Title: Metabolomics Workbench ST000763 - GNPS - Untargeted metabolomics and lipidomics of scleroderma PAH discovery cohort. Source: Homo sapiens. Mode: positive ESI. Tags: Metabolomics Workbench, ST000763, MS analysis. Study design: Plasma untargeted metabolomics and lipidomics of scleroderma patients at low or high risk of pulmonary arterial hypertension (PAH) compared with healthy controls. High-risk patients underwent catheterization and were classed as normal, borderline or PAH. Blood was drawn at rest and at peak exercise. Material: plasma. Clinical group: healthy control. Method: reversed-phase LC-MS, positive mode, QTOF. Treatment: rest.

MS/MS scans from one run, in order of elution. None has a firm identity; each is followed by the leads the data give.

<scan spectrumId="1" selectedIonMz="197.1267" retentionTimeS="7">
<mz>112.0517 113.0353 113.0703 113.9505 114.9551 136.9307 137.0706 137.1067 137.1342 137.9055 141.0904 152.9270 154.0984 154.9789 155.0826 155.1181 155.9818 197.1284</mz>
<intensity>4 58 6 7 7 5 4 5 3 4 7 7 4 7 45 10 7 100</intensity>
<ann>"" "C4H5N2O2+ (C6H12 lost)" "C5H9N2O+ (C5H8O lost)" "" "" "" "C7H9N2O+ (C3H8O lost)" "C8H13N2+ (C2H4O2 lost)" "" "" "C8H13O2+ (C2H4N2 lost)" "" "" "" "C7H11N2O2+ (C3H6 lost)" "C8H15N2O+ (C2H2O lost)" "" "C10H17N2O2+ (precursor)"</ann>
</scan>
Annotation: Best ion formula, uncertain: C10H17N2O2+. The call may need more than this one scan. (p = 0.64)

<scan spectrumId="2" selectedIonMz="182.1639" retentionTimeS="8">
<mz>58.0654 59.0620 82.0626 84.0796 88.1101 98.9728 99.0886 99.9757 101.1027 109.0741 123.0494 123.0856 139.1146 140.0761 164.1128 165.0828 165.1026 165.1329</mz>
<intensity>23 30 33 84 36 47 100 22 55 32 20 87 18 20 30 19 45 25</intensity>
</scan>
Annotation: Low-mass fragments fit 58.0654 C3H8N+.

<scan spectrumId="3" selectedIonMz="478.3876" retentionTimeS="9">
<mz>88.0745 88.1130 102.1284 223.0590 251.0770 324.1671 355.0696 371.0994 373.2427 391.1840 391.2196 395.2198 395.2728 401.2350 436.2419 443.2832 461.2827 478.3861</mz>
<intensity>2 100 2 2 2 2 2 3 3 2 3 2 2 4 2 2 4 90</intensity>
<ann>"" "C5H14N+" "" "" "" "" "" "" "" "" "" "" "" "" "" "" "" "C29H52NO4+ (precursor)"</ann>
</scan>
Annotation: Best ion formula, uncertain: C29H52NO4+. A better scan would help confirm this. (p = 0.86)

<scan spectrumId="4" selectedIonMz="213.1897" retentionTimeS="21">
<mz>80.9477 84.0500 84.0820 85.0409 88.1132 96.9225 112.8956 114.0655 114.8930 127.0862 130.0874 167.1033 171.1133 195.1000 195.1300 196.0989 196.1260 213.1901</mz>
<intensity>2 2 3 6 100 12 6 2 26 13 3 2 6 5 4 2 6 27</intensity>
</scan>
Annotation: Not annotated.

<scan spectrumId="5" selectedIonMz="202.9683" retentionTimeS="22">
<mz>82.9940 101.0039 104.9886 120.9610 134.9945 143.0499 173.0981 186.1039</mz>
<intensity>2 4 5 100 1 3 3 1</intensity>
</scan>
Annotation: Reads as inorganic or metal-containing ion. A better scan would help confirm this. (p = 0.78)

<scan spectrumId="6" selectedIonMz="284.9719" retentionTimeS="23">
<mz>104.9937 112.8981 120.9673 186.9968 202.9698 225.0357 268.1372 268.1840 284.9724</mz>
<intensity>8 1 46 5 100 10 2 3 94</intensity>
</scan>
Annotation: Reads as inorganic or metal-containing ion. (p = 0.80)

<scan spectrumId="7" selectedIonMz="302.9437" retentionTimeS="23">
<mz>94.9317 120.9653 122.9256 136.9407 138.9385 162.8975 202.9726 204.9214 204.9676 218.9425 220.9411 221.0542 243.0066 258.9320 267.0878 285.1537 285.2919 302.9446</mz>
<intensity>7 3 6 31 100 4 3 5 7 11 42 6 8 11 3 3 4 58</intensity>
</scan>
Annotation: Reads as inorganic or metal-containing ion. (p = 0.80)

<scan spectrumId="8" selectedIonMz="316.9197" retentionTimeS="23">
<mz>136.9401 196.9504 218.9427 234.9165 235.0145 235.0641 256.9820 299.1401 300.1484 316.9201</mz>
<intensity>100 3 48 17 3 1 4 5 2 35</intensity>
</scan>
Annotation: Likely salt cluster ion: C4H9O8PNaK2+. (p = 0.97)

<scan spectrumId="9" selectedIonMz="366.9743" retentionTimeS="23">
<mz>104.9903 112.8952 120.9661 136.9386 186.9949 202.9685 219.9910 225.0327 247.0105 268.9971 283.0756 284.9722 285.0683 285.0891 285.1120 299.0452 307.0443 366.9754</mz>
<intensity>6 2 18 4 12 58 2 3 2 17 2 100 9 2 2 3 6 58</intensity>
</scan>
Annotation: Reads as inorganic or metal-containing ion. (p = 0.80)

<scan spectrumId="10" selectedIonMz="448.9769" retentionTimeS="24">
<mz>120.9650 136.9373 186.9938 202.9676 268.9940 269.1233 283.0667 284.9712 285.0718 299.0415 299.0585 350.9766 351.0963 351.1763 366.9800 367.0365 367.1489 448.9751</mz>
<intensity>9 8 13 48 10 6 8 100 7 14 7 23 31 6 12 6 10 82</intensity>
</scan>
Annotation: Reads as inorganic or metal-containing ion. (p = 0.80)

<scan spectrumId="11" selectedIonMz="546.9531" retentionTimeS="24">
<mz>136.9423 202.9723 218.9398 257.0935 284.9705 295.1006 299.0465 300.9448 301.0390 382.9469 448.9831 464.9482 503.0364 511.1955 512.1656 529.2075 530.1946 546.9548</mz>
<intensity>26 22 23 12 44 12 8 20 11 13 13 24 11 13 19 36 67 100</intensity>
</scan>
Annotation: Reads as inorganic or metal-containing ion. A better scan would help confirm this. (p = 0.62)

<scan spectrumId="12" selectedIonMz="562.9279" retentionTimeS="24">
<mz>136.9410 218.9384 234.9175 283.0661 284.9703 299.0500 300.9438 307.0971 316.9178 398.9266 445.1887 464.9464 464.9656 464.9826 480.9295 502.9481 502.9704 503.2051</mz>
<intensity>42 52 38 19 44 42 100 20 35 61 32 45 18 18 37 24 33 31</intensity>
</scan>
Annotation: Reads as inorganic or metal-containing ion. A better scan would help confirm this. (p = 0.76)

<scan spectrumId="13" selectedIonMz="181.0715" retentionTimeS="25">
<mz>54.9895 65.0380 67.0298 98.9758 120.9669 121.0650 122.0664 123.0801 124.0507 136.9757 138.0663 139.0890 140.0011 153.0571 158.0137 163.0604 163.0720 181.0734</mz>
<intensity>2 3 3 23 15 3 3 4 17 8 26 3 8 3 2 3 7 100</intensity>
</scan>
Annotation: Likely formula C7H8N4O2 ([M+H]+, ion C7H9N4O2+).

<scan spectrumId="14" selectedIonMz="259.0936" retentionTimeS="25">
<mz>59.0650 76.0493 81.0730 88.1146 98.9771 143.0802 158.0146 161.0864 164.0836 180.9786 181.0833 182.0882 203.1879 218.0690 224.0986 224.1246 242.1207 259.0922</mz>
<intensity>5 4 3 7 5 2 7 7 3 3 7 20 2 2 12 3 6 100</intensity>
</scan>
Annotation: Composition C13H16NaO4+; not identified further. Another ion of the same compound would help confirm this.

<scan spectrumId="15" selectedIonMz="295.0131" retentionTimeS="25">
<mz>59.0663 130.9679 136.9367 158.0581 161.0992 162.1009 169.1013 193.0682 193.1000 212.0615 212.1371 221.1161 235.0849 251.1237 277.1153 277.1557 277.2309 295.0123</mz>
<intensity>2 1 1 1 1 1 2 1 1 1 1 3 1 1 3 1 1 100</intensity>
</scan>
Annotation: Reads as inorganic or metal-containing ion. A better scan would help confirm this. (p = 0.77)

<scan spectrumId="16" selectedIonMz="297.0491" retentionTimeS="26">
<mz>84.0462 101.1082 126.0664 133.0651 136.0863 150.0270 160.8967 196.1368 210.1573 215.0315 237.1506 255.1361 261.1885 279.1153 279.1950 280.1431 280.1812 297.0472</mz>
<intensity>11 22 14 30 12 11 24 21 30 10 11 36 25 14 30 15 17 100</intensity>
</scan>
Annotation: Reads as inorganic or metal-containing ion. A better scan would help confirm this. (p = 0.74)

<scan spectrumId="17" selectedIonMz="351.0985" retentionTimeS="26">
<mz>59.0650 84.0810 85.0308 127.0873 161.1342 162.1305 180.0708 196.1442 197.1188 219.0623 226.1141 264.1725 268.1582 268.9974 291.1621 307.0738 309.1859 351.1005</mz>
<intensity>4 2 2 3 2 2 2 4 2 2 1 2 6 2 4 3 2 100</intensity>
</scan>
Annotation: Low-mass fragments fit 127.0873 C6H11N2O+, 84.0810 C5H10N+.

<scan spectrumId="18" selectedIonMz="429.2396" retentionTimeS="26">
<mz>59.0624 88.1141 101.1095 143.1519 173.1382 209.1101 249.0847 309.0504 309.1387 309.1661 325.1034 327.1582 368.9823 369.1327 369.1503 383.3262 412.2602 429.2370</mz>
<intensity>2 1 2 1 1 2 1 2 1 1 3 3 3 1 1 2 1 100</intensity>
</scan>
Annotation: Best ion formula, uncertain: C25H29N6O+. A better scan would help confirm this.

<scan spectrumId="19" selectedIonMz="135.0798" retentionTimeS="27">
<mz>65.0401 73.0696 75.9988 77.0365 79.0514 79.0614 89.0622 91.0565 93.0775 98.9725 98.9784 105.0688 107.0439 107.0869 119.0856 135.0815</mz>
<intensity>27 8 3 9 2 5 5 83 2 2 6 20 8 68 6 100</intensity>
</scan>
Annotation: Best ion formula, uncertain: C9H11O+. The call may need more than this one scan.

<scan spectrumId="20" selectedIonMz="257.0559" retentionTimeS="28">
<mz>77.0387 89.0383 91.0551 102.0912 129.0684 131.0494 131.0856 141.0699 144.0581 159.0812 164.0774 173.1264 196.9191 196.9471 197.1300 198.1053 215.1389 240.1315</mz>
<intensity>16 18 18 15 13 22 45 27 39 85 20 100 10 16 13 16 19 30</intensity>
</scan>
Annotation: Low-mass fragments fit 131.0856 C10H11+, 91.0551 C7H7+, 89.0383 C7H5+, 77.0387 C6H5+.

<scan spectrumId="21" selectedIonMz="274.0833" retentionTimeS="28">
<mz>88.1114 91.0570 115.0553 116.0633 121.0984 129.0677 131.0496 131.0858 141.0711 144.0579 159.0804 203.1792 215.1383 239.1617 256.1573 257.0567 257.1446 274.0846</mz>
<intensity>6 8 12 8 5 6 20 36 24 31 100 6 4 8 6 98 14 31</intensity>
<ann>"" "" "C9H7+ (C2H10NO5P lost)" "" "" "" "C9H7O+ (C2H10NO4P lost)" "C10H11+ (CH6NO5P lost)" "C11H9+ (H8NO5P lost)" "" "" "" "" "" "" "C11H14O5P+ (NH3 lost)" "" "C11H17NO5P+ (precursor)"</ann>
</scan>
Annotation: Best ion formula, uncertain: C11H17NO5P+. (p = 0.63)

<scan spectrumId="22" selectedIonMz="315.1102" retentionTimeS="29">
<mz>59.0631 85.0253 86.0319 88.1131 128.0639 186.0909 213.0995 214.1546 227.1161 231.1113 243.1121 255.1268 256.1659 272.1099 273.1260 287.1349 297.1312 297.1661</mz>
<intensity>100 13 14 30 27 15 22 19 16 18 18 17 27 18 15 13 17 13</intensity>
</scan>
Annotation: Low-mass fragments fit 88.1131 C5H14N+.

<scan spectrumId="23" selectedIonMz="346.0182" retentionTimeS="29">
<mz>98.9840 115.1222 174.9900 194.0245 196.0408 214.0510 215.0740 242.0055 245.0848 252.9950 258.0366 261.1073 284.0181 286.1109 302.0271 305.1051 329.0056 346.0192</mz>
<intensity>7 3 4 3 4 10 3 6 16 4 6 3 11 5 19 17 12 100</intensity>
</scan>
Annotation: Low-mass fragments fit 115.1222 C6H15N2+.

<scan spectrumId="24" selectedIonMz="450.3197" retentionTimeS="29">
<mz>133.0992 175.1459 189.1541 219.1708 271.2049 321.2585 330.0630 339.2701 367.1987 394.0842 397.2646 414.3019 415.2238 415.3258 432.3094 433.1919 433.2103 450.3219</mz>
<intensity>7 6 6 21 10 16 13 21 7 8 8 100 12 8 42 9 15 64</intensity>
<ann>"" "" "" "" "C19H27O+ (C7H17NO4 lost)" "C24H33+ (C2H11NO5 lost)" "" "C24H35O+ (C2H9NO4 lost)" "" "" "" "C26H40NO3+ (2 H2O lost)" "" "" "C26H42NO4+ (H2O lost)" "" "" "C26H44NO5+ (precursor)"</ann>
</scan>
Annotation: [M+H]+ of C26H43NO5; probably glycodeoxycholic acid, CC(CCC(=O)NCC(=O)O)C1CCC2C3CCC4CC(O)CCC4(C)C3CC(O)C12C or a near isomer. Class: Steroids and steroid derivatives. (p = 0.89).
Possible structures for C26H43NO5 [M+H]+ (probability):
glycodeoxycholic acid, CC(CCC(=O)NCC(=O)O)C1CCC2C3CCC4CC(O)CCC4(C)C3CC(O)C12C: 38%
Glycohyodeoxycholic acid, CC(CCC(=O)NCC(=O)O)C1CCC2C3CC(O)C4CC(O)CCC4(C)C3CCC12C: 6%
CC(CCC(=O)O)C1CCC2C3CCC4CC(OC(=O)CN)CCC4(C)C3CC(O)C12C: 3%
other: 53%

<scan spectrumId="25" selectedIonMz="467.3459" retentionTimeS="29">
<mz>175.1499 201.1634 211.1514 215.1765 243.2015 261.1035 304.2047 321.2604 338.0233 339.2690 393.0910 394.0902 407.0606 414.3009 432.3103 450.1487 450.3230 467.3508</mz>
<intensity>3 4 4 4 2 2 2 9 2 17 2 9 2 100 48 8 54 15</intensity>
<ann>"" "" "" "" "" "" "" "C24H33+ (C2H14N2O5 lost)" "" "C24H35O+ (C2H12N2O4 lost)" "" "" "" "C26H40NO3+ (2 H2O + NH3 lost)" "C26H42NO4+ (H2O + NH3 lost)" "" "C26H44NO5+ (NH3 lost)" "C26H47N2O5+ (precursor)"</ann>
</scan>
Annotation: [M+NH4]+ of C26H43NO5; probably Glycoursodeoxycholic acid, CC(CCC(=O)NCC(=O)O)C1CCC2C3C(O)CC4CC(O)CCC4(C)C3CCC12C or a near isomer. (p = 0.89).
Possible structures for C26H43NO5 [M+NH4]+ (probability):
Glycohyodeoxycholic acid, CC(CCC(=O)NCC(=O)O)C1CCC2C3CC(O)C4CC(O)CCC4(C)C3CCC12C: 10%
Glycoursodeoxycholic acid, CC(CCC(=O)NCC(=O)O)C1CCC2C3C(O)CC4CC(O)CCC4(C)C3CCC12C: 9%
glycodeoxycholic acid, CC(CCC(=O)NCC(=O)O)C1CCC2C3CCC4CC(O)CCC4(C)C3CC(O)C12C: 7%
other: 74%
